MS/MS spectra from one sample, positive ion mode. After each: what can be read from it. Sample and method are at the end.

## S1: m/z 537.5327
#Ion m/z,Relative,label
282.2790,999,C18H36NO+
299.3043,205,C18H39N2O+
281.2950,135,C18H37N2+
283.2846,90,
300.3002,31,
284.2816,26,
461.2747,25,
333.1424,24,
223.0532,22,
263.0103,20,
275.1532,20,
462.3336,18,
139.0943,18,
217.1062,18,
156.1051,17,
339.2932,17,
133.0836,16,
329.1898,16,
138.1407,16,
175.1168,16,
248.9848,16,
348.1465,16,
Call: [M+H]+ of C34H68N2O2; a weak lead is N-[2-(hexadecanoylamino)ethyl]hexadecanamide, CCCCCCCCCCCCCCCC(=O)NCCNC(=O)CCCCCCCCCCCCCCC or something close to it. Retention 13.2 min.
Possible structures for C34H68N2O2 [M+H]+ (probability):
  N-[2-(hexadecanoylamino)ethyl]hexadecanamide, CCCCCCCCCCCCCCCC(=O)NCCNC(=O)CCCCCCCCCCCCCCC: 0.65
  not listed: 0.35

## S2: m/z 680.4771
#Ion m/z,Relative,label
495.2647,999,C30H40O4P+
551.3279,955,C34H48O4P+
607.3873,599,C38H56O4P+ (C4H11N lost)
663.4527,367,C42H64O4P+ (NH3 lost)
552.3287,361,
496.2702,359,
608.3998,245,
439.1991,244,C26H32O4P+
664.4547,167,
609.3954,72,
677.4438,64,
553.3356,63,
440.2010,59,
147.1144,46,
677.3844,42,
383.1432,35,
217.0041,33,
363.1642,33,
497.2672,32,
441.2027,31,
678.2409,29,
677.3452,29,
Call: Tentative composition C42H67NO4P+. Retention 13.3 min.

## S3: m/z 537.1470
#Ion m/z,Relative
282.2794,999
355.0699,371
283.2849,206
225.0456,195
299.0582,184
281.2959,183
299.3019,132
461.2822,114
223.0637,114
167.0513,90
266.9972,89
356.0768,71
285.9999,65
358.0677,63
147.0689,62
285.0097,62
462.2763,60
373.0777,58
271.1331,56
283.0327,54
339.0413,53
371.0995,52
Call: Reads as siloxane background ion. A better scan would help confirm this. Retention 12.1 min.

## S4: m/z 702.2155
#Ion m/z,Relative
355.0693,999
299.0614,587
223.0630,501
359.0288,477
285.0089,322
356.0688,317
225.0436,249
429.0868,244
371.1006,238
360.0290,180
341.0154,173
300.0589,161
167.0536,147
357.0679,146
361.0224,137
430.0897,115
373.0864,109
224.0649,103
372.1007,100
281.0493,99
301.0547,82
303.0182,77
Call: Reads as siloxane background ion. Retention 12.9 min.

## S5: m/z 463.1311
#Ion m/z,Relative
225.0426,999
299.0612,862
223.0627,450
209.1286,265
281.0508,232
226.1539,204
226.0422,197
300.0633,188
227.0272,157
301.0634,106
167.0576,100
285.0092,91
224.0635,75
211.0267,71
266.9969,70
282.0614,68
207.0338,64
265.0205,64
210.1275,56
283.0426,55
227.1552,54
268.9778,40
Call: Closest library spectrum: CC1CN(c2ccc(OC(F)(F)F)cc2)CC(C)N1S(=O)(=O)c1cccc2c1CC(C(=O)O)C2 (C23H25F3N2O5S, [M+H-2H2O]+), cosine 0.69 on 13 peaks; too weak to name it. Retention 11.7 min.

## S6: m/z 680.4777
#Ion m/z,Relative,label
495.2643,999,C30H40O4P+
551.3286,720,C34H48O4P+
607.3889,571,C38H56O4P+ (C4H11N lost)
663.4523,463,C42H64O4P+ (NH3 lost)
496.2743,313,
552.3333,256,
608.3903,235,
664.4576,165,
439.1982,109,C26H32O4P+
677.4069,94,
553.3207,70,
678.4607,65,
383.1325,59,
609.4112,41,C38H58O4P+ (C4H9N lost)
651.2997,41,
376.3300,37,
525.3860,37,
497.2834,36,
377.3025,35,
529.4326,34,
665.4590,34,
505.3904,34,
Call: Tentative composition C42H67NO4P+. Retention 12.7 min.

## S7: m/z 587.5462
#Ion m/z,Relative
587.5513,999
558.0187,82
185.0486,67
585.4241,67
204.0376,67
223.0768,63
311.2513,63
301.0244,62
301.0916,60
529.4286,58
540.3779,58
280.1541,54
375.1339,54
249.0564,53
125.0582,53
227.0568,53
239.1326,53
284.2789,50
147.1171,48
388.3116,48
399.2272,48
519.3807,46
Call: The ion is C36H72N2NaO2+. Another ion of the same compound would help confirm this. Retention 13.1 min.

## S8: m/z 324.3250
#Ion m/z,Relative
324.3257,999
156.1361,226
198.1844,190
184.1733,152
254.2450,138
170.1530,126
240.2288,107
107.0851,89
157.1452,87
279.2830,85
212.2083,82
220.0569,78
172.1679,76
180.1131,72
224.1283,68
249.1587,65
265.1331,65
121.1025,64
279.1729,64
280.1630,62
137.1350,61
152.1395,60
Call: Tentative composition C21H42NO+. Retention 12.7 min.

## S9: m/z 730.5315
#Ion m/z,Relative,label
589.5172,999,C38H69O4+
590.5240,319,C34H73NO4P+
265.2538,68,C18H33O+
95.0837,63,C7H11+
135.1230,62,
325.2709,55,C20H37O3+
369.1473,54,
243.0270,53,
591.5261,49,
339.2931,47,
247.2369,42,
98.9848,41,H4O4P+
298.1304,41,
330.0882,39,
174.0603,37,
111.1159,37,
238.1420,36,
233.2809,35,
111.0782,34,
280.1154,34,
234.2312,33,
179.0343,33,
Call: Tentative composition C40H77NO8P+. Retention 10.4 min.

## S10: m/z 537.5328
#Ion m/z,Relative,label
282.2784,999,C18H36NO+
283.2803,273,
281.2937,169,C18H37N2+
299.3065,136,C18H39N2O+
299.2575,57,
461.2680,55,
537.5348,43,C34H69N2O2+ (precursor)
229.1105,38,
284.2813,28,
182.1930,27,
241.0266,26,
485.3189,26,
254.2559,21,
315.2745,21,
283.0398,21,
225.2457,20,
269.9931,20,
125.1321,18,
221.1090,18,
156.0871,17,
268.0518,17,
479.3734,17,
Call: [M+H]+ of C34H68N2O2; a weak lead is N-[2-(hexadecanoylamino)ethyl]hexadecanamide, CCCCCCCCCCCCCCCC(=O)NCCNC(=O)CCCCCCCCCCCCCCC or something close to it. Retention 12.6 min.
Possible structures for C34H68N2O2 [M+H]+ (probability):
  N-[2-(hexadecanoylamino)ethyl]hexadecanamide, CCCCCCCCCCCCCCCC(=O)NCCNC(=O)CCCCCCCCCCCCCCC: 0.64
  not listed: 0.36

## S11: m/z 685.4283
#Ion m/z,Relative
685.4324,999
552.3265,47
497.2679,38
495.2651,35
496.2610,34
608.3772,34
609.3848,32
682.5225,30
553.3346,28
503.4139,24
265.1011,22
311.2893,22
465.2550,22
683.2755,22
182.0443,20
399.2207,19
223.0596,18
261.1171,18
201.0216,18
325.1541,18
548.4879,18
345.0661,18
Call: Tentative composition C42H63NaO4P+. Another ion of the same compound would help confirm this. Retention 13.3 min.

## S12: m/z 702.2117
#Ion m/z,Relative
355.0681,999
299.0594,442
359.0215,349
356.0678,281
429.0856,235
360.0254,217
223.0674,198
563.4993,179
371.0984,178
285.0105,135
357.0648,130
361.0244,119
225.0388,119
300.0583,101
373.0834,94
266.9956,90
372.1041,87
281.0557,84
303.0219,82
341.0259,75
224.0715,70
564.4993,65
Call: Reads as siloxane background ion. Retention 12.8 min.

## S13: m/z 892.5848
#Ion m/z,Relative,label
589.5189,999,C38H69O4+
590.5199,476,
591.5211,169,
188.0890,129,
220.0339,97,
286.0659,92,
268.0580,74,
874.5876,72,C46H85NO12P+ (H2O lost)
152.0701,65,C8H10NO2+
265.2523,64,C18H33O+
634.2570,52,
304.0790,52,
120.9646,50,
808.5496,48,
561.5110,44,
629.2227,41,
135.1135,39,
208.0578,39,
162.0751,37,
809.5496,37,
402.2465,36,
446.1096,33,
Call: Tentative composition C46H87NO13P+. Retention 11.2 min.

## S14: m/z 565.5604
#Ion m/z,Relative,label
310.3114,999,C20H40NO+
282.2788,949,C18H36NO+
311.3130,385,
309.3280,271,C20H41N2+
327.3396,159,C20H43N2O+
281.2912,158,
283.2832,152,
299.3051,135,C18H39N2O+
300.3209,103,
97.1040,85,
475.1863,82,
328.3374,76,
293.0536,72,
457.3119,69,
524.2794,67,
505.1985,67,
315.0881,65,
217.1082,63,
120.0753,61,
280.1491,61,
325.0915,60,
263.0157,60,
Call: [M+H]+ of C36H72N2O2; a weak lead is N-[2-(hexadecanoylamino)ethyl]octadecanamide, CCCCCCCCCCCCCCCCCC(=O)NCCNC(=O)CCCCCCCCCCCCCCC or something close to it. A better scan would help confirm this. Retention 13.1 min.
Possible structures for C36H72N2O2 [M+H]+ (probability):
  N-[2-(hexadecanoylamino)ethyl]octadecanamide, CCCCCCCCCCCCCCCCCC(=O)NCCNC(=O)CCCCCCCCCCCCCCC: 0.66
  not listed: 0.34

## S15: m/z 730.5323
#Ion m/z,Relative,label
589.5186,999,C38H69O4+
590.5179,346,C37H68NO4+
265.2496,136,C18H33O+
97.1009,96,C7H13+
591.5243,96,
135.1158,72,C10H15+
266.2583,62,
385.1473,60,
367.1329,53,
360.0800,52,
127.0403,50,C6H7O3+
575.4927,50,
233.2258,49,C17H29+
564.5095,48,
123.1174,45,C9H15+
643.2769,43,
405.0577,41,
287.1066,40,
426.3343,40,
145.1065,39,
318.1309,39,
355.1754,38,
Call: Tentative composition C40H77NO8P+. Retention 10.4 min.

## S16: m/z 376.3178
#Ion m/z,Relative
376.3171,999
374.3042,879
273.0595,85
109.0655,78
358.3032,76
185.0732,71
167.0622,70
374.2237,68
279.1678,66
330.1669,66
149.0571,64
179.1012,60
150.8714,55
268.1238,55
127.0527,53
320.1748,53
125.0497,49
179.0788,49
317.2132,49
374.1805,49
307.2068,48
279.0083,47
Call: Ranked ion formulas (unconfirmed): C19H42N3O4+ (44% of fragment height); C24H42NO2+ (26% of fragment height). Retention 12.2 min.

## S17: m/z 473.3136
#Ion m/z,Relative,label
361.1925,999,C21H30O3P+
305.1298,633,C17H22O3P+
362.1949,447,
249.0673,426,
471.3567,310,
417.2569,255,C25H38O3P+ (C4H8 lost)
306.1323,160,
473.3117,107,
224.0753,82,
291.1763,77,
212.1528,68,
332.0989,68,
413.3279,66,
245.0771,63,
359.0851,62,
323.0837,60,
418.2614,58,
292.1500,58,
110.1062,57,
157.0632,55,
255.0817,55,
323.3546,55,
Call: Likely formula C29H45O3P ([M+H]+, ion C29H46O3P+). Retention 13.0 min.
Possible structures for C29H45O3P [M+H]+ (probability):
  bis(2,4-ditert-butylphenyl) methyl phosphite, COP(Oc1ccc(C(C)(C)C)cc1C(C)(C)C)Oc1ccc(C(C)(C)C)cc1C(C)(C)C: 0.29
  CC(C)(C)c1ccc(OP(C)(=O)Oc2ccc(C(C)(C)C)cc2C(C)(C)C)c(C(C)(C)C)c1: 0.09
  Cc1cc(C(C)(C)C)c(OP(O)Oc2ccc(C(C)(C)C)cc2C(C)(C)C)c(C(C)(C)C)c1: 0.04
  not listed: 0.58

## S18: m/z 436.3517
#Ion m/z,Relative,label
183.1124,999,C9H15N2O2+
200.1400,483,C9H18N3O2+
389.1880,164,
219.2113,108,C16H27+
221.1662,95,C13H21N2O+
201.1383,86,C13H17N2+
390.1702,85,
155.1177,80,C8H15N2O+
403.3250,69,
222.1516,66,
182.1339,65,
158.9827,62,
174.9707,60,
392.1498,59,
404.3252,56,C24H42N3O2+ (CH4O lost)
99.0518,55,
121.0938,54,
375.3167,51,
127.0503,49,C5H7N2O2+
146.0864,48,
201.0312,48,
274.0117,48,
Call: Tentative composition C25H46N3O3+. A better scan would help confirm this. Retention 11.5 min.

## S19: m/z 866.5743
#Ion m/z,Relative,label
563.5007,999,
564.5011,325,
565.5102,107,
220.0353,102,C7H11NO5P+
188.0892,91,
304.0810,71,
782.5302,62,C43H77NO9P+ (CH8O4 lost)
239.2391,54,C16H31O+
783.5380,51,C40H80O12P+ (C4H5NO lost)
495.1646,49,
285.2449,45,
313.2688,44,
773.3852,42,
563.4336,42,C34H59O6+
507.2358,42,C23H40O10P+
152.0730,40,
561.6268,35,
295.2832,35,
495.2076,34,
304.1397,34,
250.0390,33,
117.0911,33,
Call: Tentative composition C44H85NO13P+. Retention 11.3 min.

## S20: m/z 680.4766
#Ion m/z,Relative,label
551.3308,999,C34H48O4P+
495.2656,849,C30H40O4P+
607.3922,623,C38H56O4P+ (C4H11N lost)
663.4546,454,C42H64O4P+ (NH3 lost)
552.3306,282,
496.2707,248,
608.3898,241,C37H55NO4P+ (C5H12 lost)
664.4632,236,
439.2065,206,C26H32O4P+
609.4000,68,C38H58O4P+ (C4H9N lost)
665.4637,60,
551.2663,59,
553.3270,52,
497.2690,40,
617.4875,35,
441.2057,31,
440.2022,29,
383.1422,27,
591.2708,24,
173.0923,23,
608.3342,22,
420.0964,21,
Call: Tentative composition C42H67NO4P+. Retention 13.3 min.

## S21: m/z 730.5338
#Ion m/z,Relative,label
589.5194,999,C38H69O4+
590.5252,380,
591.5329,170,
265.2486,103,
294.2725,100,
137.1308,76,C10H17+
369.2230,59,
107.0847,57,C8H11+
97.1036,48,
149.1329,46,C11H17+
577.5091,44,
167.0805,44,
192.0842,43,
98.1061,43,
728.3942,41,
300.0515,41,
383.1255,41,
704.8462,41,
243.0233,39,
331.1133,39,
370.0722,38,
196.0891,38,
Call: Likely formula C40H76NO8P ([M+H]+, ion C40H77NO8P+). Retention 10.4 min.

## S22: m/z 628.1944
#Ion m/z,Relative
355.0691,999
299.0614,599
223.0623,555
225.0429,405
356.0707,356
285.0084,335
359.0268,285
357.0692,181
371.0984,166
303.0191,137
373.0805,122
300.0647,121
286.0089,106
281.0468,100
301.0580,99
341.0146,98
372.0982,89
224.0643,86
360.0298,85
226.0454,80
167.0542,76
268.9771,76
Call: Reads as siloxane background ion. Retention 12.4 min.

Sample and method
Organism listed for the study: Colostethus panamansis
Instrument: maXis
Study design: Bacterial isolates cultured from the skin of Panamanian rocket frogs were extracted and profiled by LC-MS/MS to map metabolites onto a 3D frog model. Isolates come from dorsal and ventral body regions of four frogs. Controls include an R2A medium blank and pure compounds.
Sample metadata: medium: R2A broth; setting: ventral skin; extract: ethyl acetate
Title: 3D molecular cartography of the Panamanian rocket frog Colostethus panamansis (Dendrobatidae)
